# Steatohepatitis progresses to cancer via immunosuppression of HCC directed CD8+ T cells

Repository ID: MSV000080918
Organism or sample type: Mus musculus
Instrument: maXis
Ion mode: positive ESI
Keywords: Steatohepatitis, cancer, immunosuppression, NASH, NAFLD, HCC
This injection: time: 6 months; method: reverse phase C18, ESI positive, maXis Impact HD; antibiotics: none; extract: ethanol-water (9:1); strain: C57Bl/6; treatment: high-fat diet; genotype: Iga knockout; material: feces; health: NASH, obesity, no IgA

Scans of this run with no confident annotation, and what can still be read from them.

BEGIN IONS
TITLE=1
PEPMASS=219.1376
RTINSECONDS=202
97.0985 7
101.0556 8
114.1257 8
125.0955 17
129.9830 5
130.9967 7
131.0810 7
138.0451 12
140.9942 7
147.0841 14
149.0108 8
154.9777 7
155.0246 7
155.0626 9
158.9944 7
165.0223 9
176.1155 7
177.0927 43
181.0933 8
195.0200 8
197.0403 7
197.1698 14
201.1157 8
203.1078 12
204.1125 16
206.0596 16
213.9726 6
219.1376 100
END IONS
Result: The ion is C14H19O2+. A better scan would help confirm this.

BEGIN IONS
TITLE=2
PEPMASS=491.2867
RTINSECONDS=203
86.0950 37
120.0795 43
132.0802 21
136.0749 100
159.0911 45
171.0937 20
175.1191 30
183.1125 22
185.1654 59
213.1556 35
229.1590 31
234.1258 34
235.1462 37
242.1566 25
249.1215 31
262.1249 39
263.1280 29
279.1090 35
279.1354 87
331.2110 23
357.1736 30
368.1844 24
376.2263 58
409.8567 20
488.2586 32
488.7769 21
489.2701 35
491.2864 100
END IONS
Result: Tentative composition C25H39N4O6+.

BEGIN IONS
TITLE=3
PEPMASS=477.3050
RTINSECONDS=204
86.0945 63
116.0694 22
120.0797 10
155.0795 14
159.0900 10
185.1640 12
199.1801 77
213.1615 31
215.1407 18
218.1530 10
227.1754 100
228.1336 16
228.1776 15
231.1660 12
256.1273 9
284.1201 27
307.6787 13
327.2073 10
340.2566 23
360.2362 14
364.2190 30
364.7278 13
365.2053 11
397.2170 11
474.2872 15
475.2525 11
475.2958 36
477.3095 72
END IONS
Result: By mass alone: 120.0797 C8H10N+.

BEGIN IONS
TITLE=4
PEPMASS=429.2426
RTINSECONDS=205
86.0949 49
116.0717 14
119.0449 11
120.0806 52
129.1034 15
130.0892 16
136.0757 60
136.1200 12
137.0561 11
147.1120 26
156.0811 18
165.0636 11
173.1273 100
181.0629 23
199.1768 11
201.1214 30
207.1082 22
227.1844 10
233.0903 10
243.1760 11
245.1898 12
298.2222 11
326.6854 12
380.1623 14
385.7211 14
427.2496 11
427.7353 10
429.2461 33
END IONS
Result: By mass alone: 156.0811 C11H10N+, 147.1120 C6H15N2O2+, 136.0757 C8H10NO+, 120.0806 C8H10N+.

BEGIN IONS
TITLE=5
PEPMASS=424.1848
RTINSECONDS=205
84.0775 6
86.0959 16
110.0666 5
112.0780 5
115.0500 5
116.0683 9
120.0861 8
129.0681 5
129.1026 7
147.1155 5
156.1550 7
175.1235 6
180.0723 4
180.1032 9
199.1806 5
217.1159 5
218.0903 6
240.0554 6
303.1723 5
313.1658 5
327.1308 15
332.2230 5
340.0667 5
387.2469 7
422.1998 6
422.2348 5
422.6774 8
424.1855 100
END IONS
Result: Tentative composition C21H27N3NaO5+. Another ion of the same compound would help confirm this.

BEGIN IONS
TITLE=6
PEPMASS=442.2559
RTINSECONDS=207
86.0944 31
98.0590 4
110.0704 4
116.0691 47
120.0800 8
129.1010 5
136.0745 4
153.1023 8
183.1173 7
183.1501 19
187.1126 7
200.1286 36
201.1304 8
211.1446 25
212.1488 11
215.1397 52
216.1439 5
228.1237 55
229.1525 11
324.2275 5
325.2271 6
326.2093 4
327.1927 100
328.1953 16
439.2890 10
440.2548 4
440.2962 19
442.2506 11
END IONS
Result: By mass alone: 153.1023 C8H13N2O+, 120.0800 C8H10N+.

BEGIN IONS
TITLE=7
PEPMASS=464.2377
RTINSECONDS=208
86.0924 3
120.0782 10 C6H11NNa+
129.0624 3 C3H10N2NaO2+
131.0698 3 C6H11O3+
136.0748 4 C8H10NO+
143.1183 4 C7H15N2O+
147.1121 4 C6H15N2O2+
159.0924 6
166.0640 4 C12H8N+
171.1126 5 C8H15N2O2+
197.1290 4
201.0686 4 C16H9+
203.0803 4 C11H11N2O2+
250.1046 3 C11H17NNaO4+
268.1129 7 C8H18N3O7+
321.1812 4
322.1928 3
331.1883 3
350.2067 5 C18H28N3O4+
367.1823 8 C16H28N2NaO6+
368.1895 3
374.6928 3
401.1994 3
461.2812 4
462.2487 3
462.2989 3
462.7218 5
464.2373 100 C21H35N3NaO7+ (precursor)
END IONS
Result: C21H35N3NaO7+; most likely C21H35N3O7 as [M+Na]+. No structure assigned. Likely class: Carboxylic acids and derivatives. Another ion of the same compound would help confirm this.

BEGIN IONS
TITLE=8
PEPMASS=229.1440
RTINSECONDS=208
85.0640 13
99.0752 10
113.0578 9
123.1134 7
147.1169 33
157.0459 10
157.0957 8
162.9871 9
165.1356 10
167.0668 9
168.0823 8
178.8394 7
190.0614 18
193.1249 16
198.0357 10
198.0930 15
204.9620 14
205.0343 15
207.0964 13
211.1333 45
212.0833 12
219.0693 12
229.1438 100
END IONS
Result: Tentative composition C12H21O4+.

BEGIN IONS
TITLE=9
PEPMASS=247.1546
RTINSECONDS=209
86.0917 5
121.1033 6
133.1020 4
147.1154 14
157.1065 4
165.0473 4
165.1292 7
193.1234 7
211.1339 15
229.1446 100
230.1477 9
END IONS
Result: Tentative composition C12H23O5+. A better scan would help confirm this.

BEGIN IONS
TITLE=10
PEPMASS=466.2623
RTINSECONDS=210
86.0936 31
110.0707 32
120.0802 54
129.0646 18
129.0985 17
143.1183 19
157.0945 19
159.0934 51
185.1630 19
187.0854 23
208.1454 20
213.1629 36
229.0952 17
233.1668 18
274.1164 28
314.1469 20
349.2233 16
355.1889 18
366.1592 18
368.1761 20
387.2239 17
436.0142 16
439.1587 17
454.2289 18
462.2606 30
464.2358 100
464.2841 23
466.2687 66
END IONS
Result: By mass alone: 120.0802 C8H10N+, 110.0707 C5H8N3+.

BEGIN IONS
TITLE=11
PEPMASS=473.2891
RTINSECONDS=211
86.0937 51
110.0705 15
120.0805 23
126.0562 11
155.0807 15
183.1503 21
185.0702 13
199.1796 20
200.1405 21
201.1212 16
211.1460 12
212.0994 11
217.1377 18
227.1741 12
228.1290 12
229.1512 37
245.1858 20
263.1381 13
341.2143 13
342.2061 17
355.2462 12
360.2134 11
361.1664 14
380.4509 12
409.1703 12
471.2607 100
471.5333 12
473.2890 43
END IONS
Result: By mass alone: 120.0805 C8H10N+, 110.0705 C5H8N3+.

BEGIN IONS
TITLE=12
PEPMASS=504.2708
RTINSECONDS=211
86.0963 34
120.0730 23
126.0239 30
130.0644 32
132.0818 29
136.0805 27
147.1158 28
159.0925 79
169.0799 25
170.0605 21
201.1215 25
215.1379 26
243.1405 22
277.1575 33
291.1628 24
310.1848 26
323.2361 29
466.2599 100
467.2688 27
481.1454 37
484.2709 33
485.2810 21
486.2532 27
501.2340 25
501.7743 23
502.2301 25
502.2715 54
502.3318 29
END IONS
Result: By mass alone: 147.1158 C11H15+, 130.0644 C9H8N+, 86.0963 C5H12N+.

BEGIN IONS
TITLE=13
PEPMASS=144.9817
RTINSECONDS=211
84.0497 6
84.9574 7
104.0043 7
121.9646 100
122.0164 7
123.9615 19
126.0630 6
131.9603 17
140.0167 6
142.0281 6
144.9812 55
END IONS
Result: Likely inorganic or metal-containing ion.

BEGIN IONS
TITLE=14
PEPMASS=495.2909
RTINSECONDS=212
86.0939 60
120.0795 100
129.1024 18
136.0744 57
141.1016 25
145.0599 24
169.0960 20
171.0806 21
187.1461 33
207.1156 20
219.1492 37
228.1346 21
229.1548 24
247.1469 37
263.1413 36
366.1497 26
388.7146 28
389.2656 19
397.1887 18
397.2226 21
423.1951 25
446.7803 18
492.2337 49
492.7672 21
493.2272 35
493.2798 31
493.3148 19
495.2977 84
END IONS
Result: By mass alone: 145.0599 C5H9N2O3+, 129.1024 C6H13N2O+.

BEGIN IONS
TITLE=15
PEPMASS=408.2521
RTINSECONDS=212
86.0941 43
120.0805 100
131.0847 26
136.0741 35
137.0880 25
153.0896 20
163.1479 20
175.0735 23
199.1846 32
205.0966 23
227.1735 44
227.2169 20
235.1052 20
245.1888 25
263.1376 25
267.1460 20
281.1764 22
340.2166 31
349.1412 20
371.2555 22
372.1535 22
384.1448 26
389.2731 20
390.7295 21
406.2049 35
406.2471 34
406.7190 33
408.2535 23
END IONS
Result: By mass alone: 163.1479 C12H19+, 131.0847 C10H11+, 120.0805 C8H10N+.

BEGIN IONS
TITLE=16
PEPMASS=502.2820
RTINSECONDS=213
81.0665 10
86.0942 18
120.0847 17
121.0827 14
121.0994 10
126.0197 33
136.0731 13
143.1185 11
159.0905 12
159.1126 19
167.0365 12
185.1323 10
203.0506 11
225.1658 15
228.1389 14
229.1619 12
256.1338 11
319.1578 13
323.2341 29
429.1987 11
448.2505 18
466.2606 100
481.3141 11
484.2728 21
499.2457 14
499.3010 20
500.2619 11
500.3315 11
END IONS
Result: Tentative composition C25H44NO7S+. A better scan would help confirm this.

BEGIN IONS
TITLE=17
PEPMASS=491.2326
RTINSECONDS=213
81.0657 15
86.0942 59
120.0784 53
130.0858 20 C6H12NO2+
145.0613 19 C5H9N2O3+
159.0912 24 C10H11N2+
175.0853 18 C10H11N2O+
183.1488 14 C10H19N2O+
201.1084 24
203.0992 17
217.1338 29 C13H17N2O+
229.0992 27 C10H17N2O2S+
229.1534 74 C11H21N2O3+
230.1512 24
245.1244 15 C9H17N4O4+
279.1297 18
290.1362 14 C14H18N4O3+•
307.1967 19 C12H27N4O5+
360.1932 23 C16H30N3O4S+
376.1701 31
432.2022 17
477.2149 14 C23H33N4O5S+
477.2906 16
488.3280 17
489.0608 14
489.2409 18
489.3586 13
491.2289 100 C24H35N4O5S+ (precursor)
END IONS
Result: Tentative composition C24H35N4O5S+.

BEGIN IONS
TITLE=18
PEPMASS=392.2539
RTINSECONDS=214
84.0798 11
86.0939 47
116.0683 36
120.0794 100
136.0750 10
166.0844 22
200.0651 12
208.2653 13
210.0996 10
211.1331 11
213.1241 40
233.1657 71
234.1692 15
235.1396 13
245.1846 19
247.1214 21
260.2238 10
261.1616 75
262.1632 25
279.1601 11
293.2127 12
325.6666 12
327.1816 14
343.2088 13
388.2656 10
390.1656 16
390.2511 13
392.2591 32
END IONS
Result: C21H34N3O4+; most likely C21H33N3O4 as [M+H]+. No structure assigned.

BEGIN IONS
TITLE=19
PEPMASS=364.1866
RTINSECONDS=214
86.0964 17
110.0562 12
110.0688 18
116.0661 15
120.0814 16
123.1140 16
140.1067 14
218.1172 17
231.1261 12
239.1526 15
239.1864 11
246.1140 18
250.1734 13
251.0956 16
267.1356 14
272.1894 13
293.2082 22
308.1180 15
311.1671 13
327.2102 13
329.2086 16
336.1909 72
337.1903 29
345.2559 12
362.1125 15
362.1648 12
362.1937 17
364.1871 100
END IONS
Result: The ion is C18H26N3O5+. A better scan would help confirm this.
